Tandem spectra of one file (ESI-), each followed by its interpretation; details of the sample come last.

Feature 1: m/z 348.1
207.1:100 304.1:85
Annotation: Tentatively Ampicillin, CC1(C)SC2C(NC(=O)C(N)c3ccccc3)C(=O)N2C1C(=O)O or a related isomer (C16H19N3O4S, [M-H]-). This scan alone may not settle the call. Confidence 0.56. Retention time: 851 s. CE 35.
Candidates for C16H19N3O4S [M-H]-, with the chance of each: Ampicillin, CC1(C)SC2C(NC(=O)C(N)c3ccccc3)C(=O)N2C1C(=O)O: 0.56; CC1(C)SC2CN(NC(=O)Cc3ccccc3)C(=O)N2C1C(=O)O: 0.06; Penicillin T, CC1(C)SC2C(NC(=O)Cc3ccc(N)cc3)C(=O)N2C1C(=O)O: 0.06; cephradine, CC1=C(C(=O)O)N2C(=O)C(NC(=O)C(N)C3=CCC=CC3)C2SC1: 0.04; something else: 0.28

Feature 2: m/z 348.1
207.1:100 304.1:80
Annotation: Tentatively Ampicillin, CC1(C)SC2C(NC(=O)C(N)c3ccccc3)C(=O)N2C1C(=O)O or a related isomer (C16H19N3O4S, [M-H]-). This scan alone may not settle the call. Confidence 0.56. Retention time: 853 s. CE 35.
Candidates for C16H19N3O4S [M-H]-, with the chance of each: Ampicillin, CC1(C)SC2C(NC(=O)C(N)c3ccccc3)C(=O)N2C1C(=O)O: 0.56; CC1(C)SC2CN(NC(=O)Cc3ccccc3)C(=O)N2C1C(=O)O: 0.06; Penicillin T, CC1(C)SC2C(NC(=O)Cc3ccc(N)cc3)C(=O)N2C1C(=O)O: 0.06; cephradine, CC1=C(C(=O)O)N2C(=O)C(NC(=O)C(N)C3=CCC=CC3)C2SC1: 0.04; something else: 0.28

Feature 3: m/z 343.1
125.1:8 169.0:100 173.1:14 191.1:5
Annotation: Tentative composition C14H15O10-. This scan alone may not settle the call. Retention time: 853 s. CE 35.

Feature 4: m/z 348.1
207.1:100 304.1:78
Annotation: Tentatively Ampicillin, CC1(C)SC2C(NC(=O)C(N)c3ccccc3)C(=O)N2C1C(=O)O or a related isomer (C16H19N3O4S, [M-H]-). Confidence 0.64. Retention time: 854 s. CE 35.
Candidates for C16H19N3O4S [M-H]-, with the chance of each: Ampicillin, CC1(C)SC2C(NC(=O)C(N)c3ccccc3)C(=O)N2C1C(=O)O: 0.32; Penicillin T, CC1(C)SC2C(NC(=O)Cc3ccc(N)cc3)C(=O)N2C1C(=O)O: 0.04; something else: 0.64

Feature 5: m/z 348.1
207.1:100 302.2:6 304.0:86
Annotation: Tentatively Ampicillin, CC1(C)SC2C(NC(=O)C(N)c3ccccc3)C(=O)N2C1C(=O)O or a related isomer (C16H19N3O4S, [M-H]-). Confidence 0.64. Retention time: 856 s. CE 35.
Candidates for C16H19N3O4S [M-H]-, with the chance of each: Ampicillin, CC1(C)SC2C(NC(=O)C(N)c3ccccc3)C(=O)N2C1C(=O)O: 0.32; Penicillin T, CC1(C)SC2C(NC(=O)Cc3ccc(N)cc3)C(=O)N2C1C(=O)O: 0.05; something else: 0.63

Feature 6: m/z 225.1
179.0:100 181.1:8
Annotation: Tentative composition C7H13O8-. This scan alone may not settle the call. Retention time: 872 s. CE 35.

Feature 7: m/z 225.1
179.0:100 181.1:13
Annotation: Tentative composition C7H13O8-. This scan alone may not settle the call. Confidence 0.88. Retention time: 873 s. CE 35.

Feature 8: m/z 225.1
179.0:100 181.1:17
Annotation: Tentative composition C7H13O8-. This scan alone may not settle the call. Retention time: 875 s. CE 35.

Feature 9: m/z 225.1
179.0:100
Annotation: Tentative composition C7H13O8-. This scan alone may not settle the call. Retention time: 880 s. CE 35.

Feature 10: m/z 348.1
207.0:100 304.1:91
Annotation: Tentatively Ampicillin, CC1(C)SC2C(NC(=O)C(N)c3ccccc3)C(=O)N2C1C(=O)O or a related isomer (C16H19N3O4S, [M-H]-). This scan alone may not settle the call. Confidence 0.68. Retention time: 882 s. CE 35.
Candidates for C16H19N3O4S [M-H]-, with the chance of each: Ampicillin, CC1(C)SC2C(NC(=O)C(N)c3ccccc3)C(=O)N2C1C(=O)O: 0.68; Penicillin T, CC1(C)SC2C(NC(=O)Cc3ccc(N)cc3)C(=O)N2C1C(=O)O: 0.03; something else: 0.29

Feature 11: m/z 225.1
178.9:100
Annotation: Tentative composition C7H13O8-. This scan alone may not settle the call. Retention time: 882 s. CE 35.

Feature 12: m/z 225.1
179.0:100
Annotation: Tentative composition C7H13O8-. This scan alone may not settle the call. Retention time: 884 s. CE 35.

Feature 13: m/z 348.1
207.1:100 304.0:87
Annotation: Tentatively Ampicillin, CC1(C)SC2C(NC(=O)C(N)c3ccccc3)C(=O)N2C1C(=O)O or a related isomer (C16H19N3O4S, [M-H]-). This scan alone may not settle the call. Confidence 0.68. Retention time: 885 s. CE 35.
Candidates for C16H19N3O4S [M-H]-, with the chance of each: Ampicillin, CC1(C)SC2C(NC(=O)C(N)c3ccccc3)C(=O)N2C1C(=O)O: 0.68; Penicillin T, CC1(C)SC2C(NC(=O)Cc3ccc(N)cc3)C(=O)N2C1C(=O)O: 0.03; something else: 0.29

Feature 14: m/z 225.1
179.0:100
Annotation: Tentative composition C7H13O8-. This scan alone may not settle the call. Retention time: 886 s. CE 35.

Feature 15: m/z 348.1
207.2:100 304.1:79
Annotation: Tentative composition C16H18N3O4S-. This scan alone may not settle the call. Retention time: 887 s. CE 35.

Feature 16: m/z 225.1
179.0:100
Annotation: Tentative composition C7H13O8-. This scan alone may not settle the call. Retention time: 889 s. CE 35.

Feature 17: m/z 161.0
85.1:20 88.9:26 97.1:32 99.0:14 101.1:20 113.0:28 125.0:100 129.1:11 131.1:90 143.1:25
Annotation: Tentative composition C6H3Cl2O-. Possibly formed in the source. Retention time: 890 s. CE 35.

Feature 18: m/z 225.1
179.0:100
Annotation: Tentative composition C7H13O8-. This scan alone may not settle the call. Retention time: 891 s. CE 35.

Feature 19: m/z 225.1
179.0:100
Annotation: Tentative composition C7H13O8-. This scan alone may not settle the call. Retention time: 893 s. CE 35.

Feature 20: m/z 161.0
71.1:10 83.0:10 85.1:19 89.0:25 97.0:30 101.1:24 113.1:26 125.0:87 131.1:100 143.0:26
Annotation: Tentative composition C6H3Cl2O-. Possibly formed in the source. Retention time: 893 s. CE 35.

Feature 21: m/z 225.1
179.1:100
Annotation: Tentative composition C7H13O8-. This scan alone may not settle the call. Retention time: 894 s. CE 35.

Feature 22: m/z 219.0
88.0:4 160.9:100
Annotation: Tentative composition C8H5Cl2O3-. This scan alone may not settle the call. Retention time: 898 s. CE 35.

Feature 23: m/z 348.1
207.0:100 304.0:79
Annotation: Tentatively Ampicillin, CC1(C)SC2C(NC(=O)C(N)c3ccccc3)C(=O)N2C1C(=O)O or a related isomer (C16H19N3O4S, [M-H]-). This scan alone may not settle the call. Confidence 0.54. Retention time: 899 s. CE 35.
Candidates for C16H19N3O4S [M-H]-, with the chance of each: Ampicillin, CC1(C)SC2C(NC(=O)C(N)c3ccccc3)C(=O)N2C1C(=O)O: 0.54; Penicillin T, CC1(C)SC2C(NC(=O)Cc3ccc(N)cc3)C(=O)N2C1C(=O)O: 0.03; something else: 0.43

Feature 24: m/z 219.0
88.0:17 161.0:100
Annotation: Ion formula C8H5Cl2O3-; adduct and structure open. This scan alone may not settle the call. Retention time: 899 s. CE 35.

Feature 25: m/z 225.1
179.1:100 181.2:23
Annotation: Tentative composition C7H13O8-. This ion alone may not settle the call. Retention time: 900 s. CE 35.

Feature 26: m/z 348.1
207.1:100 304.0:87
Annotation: Tentatively Ampicillin, CC1(C)SC2C(NC(=O)C(N)c3ccccc3)C(=O)N2C1C(=O)O or a related isomer (C16H19N3O4S, [M-H]-). Confidence 0.60. Retention time: 901 s. CE 35.
Candidates for C16H19N3O4S [M-H]-, with the chance of each: Ampicillin, CC1(C)SC2C(NC(=O)C(N)c3ccccc3)C(=O)N2C1C(=O)O: 0.60; something else: 0.40

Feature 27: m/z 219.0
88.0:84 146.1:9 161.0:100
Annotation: Tentative composition C8H5Cl2O3-. This scan alone may not settle the call. Retention time: 901 s. CE 35.

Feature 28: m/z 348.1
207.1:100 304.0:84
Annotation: Tentatively Ampicillin, CC1(C)SC2C(NC(=O)C(N)c3ccccc3)C(=O)N2C1C(=O)O or a related isomer (C16H19N3O4S, [M-H]-). This scan alone may not settle the call. Confidence 0.54. Retention time: 903 s. CE 35.
Candidates for C16H19N3O4S [M-H]-, with the chance of each: Ampicillin, CC1(C)SC2C(NC(=O)C(N)c3ccccc3)C(=O)N2C1C(=O)O: 0.54; Penicillin T, CC1(C)SC2C(NC(=O)Cc3ccc(N)cc3)C(=O)N2C1C(=O)O: 0.03; something else: 0.43

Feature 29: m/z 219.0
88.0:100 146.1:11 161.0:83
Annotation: Tentative composition C8H5Cl2O3-. This scan alone may not settle the call. Retention time: 903 s. CE 35.

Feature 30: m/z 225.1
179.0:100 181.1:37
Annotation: Tentative composition C7H13O8-. This ion alone may not settle the call. Retention time: 904 s. CE 35.

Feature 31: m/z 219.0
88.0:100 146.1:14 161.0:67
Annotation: Tentative composition C8H5Cl2O3-. This scan alone may not settle the call. Retention time: 905 s. CE 35.

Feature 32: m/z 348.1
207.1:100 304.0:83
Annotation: Tentative composition C16H18N3O4S-. This scan alone may not settle the call. Retention time: 905 s. CE 35.

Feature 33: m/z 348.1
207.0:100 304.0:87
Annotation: Tentatively Ampicillin, CC1(C)SC2C(NC(=O)C(N)c3ccccc3)C(=O)N2C1C(=O)O or a related isomer (C16H19N3O4S, [M-H]-). This scan alone may not settle the call. Confidence 0.54. Retention time: 906 s. CE 35.
Candidates for C16H19N3O4S [M-H]-, with the chance of each: Ampicillin, CC1(C)SC2C(NC(=O)C(N)c3ccccc3)C(=O)N2C1C(=O)O: 0.54; Penicillin T, CC1(C)SC2C(NC(=O)Cc3ccc(N)cc3)C(=O)N2C1C(=O)O: 0.03; something else: 0.43

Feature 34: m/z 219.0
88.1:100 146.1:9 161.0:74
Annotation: Ion formula C8H5Cl2O3-; adduct and structure open. This scan alone may not settle the call. Retention time: 907 s. CE 35.

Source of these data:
Listed for the study as a whole: Jatropha curcas, blank sample
MS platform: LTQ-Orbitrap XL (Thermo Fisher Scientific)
Sample: organism: Jatropha curcas; tissue: fruit; isolate: KDRI2022_SE15_JC0004; dev stage: stage 4
Data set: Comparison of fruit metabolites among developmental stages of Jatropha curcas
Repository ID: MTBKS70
